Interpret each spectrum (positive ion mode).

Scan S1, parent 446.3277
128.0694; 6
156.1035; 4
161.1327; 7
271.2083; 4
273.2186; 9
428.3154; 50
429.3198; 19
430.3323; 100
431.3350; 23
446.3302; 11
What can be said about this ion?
The ion is C27H44NO4+. A better scan would help confirm this. tR 239 s.

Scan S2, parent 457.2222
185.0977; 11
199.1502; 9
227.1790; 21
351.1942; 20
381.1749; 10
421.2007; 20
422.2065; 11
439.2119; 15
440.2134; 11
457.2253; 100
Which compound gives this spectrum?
Best ion formula, uncertain: C26H33O7+. tR 235 s.

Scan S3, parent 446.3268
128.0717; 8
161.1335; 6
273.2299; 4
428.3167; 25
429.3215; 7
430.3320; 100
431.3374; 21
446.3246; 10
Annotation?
The ion is C27H44NO4+. tR 236 s.

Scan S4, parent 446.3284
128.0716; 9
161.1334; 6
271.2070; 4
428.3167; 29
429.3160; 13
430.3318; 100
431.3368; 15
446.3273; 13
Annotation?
The ion is C27H44NO4+. tR 234 s.

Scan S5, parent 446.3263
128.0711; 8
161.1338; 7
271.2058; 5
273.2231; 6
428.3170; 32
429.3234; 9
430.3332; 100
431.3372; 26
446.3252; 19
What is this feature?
The ion is C27H44NO4+. tR 233 s.

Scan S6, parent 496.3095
161.1338; 25 <C12H17+>
255.2127; 12 <C19H27+>
353.1835; 10
380.3188; 15 <C23H42NO3+>
381.3266; 8
398.3435; 33 <C27H44NO+>
399.3577; 17
416.3501; 30
479.2815; 12 <C27H43O5S+>
496.3080; 100 <precursor>
Identity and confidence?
Best ion formula, uncertain: C27H46NO5S+. Likely class: Steroids and steroid derivatives. tR 238 s.

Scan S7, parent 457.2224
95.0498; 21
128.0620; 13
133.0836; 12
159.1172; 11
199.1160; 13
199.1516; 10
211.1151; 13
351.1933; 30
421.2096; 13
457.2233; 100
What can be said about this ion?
Best ion formula, uncertain: C26H33O7+. A better scan would help confirm this. tR 234 s.

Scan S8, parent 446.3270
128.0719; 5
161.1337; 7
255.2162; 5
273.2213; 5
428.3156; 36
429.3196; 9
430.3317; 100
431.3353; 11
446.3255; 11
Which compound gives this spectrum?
The ion is C27H44NO4+. tR 235 s.

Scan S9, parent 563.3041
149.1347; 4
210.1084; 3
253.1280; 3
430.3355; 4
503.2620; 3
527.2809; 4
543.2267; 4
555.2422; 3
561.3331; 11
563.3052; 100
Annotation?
Best ion formula, uncertain: C27H47O12+. A better scan would help confirm this. tR 234 s.

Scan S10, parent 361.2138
83.0855; 8 <C6H11+>
126.0908; 19 <C7H12NO+>
134.0973; 8 <C9H12N+>
158.0984; 10
176.1069; 34 <C11H14NO+>
194.1140; 9
218.1110; 13 <C17H14+•>
236.1290; 100 <C13H18NO3+>
359.2077; 17
361.2085; 21
What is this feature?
Likely formula C20H28N2O4 ([M+H]+, ion C20H29N2O4+). A better scan would help confirm this. tR 232 s.

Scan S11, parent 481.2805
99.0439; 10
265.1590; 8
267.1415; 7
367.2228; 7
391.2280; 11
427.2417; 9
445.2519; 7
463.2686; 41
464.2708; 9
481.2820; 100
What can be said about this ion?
Best ion formula, uncertain: C26H41O8+. A better scan would help confirm this. tR 234 s.

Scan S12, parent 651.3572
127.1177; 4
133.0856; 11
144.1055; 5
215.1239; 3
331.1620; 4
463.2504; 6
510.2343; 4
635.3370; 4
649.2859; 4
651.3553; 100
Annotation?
Best ion formula, uncertain: C29H56NaO14+. This ion alone may not settle the call. tR 237 s.

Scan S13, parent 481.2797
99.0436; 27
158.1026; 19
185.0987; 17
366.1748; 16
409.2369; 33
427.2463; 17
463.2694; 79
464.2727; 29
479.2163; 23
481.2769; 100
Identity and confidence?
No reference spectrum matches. No formula scored well. Losses from the precursor: H2O to 463.2694. tR 233 s.

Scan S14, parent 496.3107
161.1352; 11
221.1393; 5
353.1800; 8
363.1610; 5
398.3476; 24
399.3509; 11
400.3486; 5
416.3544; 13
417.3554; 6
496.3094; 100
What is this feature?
Best ion formula, uncertain: C27H46NO5S+. tR 237 s.

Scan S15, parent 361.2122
134.0975; 17 <C9H12N+>
175.0979; 7 <C8H15O4+>
176.1075; 16 <C11H14NO+>
177.1154; 8
194.1146; 7
236.1277; 100 <C13H18NO3+>
237.1316; 15
285.1324; 9
359.2072; 14
361.2113; 31 <precursor>
Best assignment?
Likely formula C20H28N2O4 ([M+H]+, ion C20H29N2O4+). tR 234 s.

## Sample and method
Species: Homo sapiens
Acquired on: maXis
Study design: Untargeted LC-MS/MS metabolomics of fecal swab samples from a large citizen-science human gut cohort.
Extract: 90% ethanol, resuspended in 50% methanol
Clinical group: unhealthy (not otherwise specified)
Material: feces
Dataset: AmericanGut3K dataset
